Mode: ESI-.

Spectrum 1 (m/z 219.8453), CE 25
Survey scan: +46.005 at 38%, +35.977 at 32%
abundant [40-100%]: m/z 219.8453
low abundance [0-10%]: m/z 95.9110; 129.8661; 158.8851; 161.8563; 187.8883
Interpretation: Likely inorganic or metal-containing ion. Retention time: 212 s.

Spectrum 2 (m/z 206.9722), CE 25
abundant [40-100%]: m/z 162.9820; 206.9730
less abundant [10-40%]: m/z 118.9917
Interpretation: Likely inorganic or metal-containing ion. A better scan would help confirm this. Retention time: 212 s.

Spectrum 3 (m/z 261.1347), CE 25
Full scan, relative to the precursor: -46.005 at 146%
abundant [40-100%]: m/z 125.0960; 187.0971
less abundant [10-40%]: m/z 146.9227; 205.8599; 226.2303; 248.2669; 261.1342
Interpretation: Tentative composition C12H21O6-. Retention time: 212 s.

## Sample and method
Acquired on: Thermo Q Exactive Orbitrap
Sample metadata: method: negative ion mode; run type: pooled QC; chromatography: Reversed phase; ACQUITY UPLC CSH C18 (150 x 2.1mm,1.7um); material: Renal cancer cells (RCC4); sample source: Renal cancer cells (RCC4) Factor Value[Ion
Project: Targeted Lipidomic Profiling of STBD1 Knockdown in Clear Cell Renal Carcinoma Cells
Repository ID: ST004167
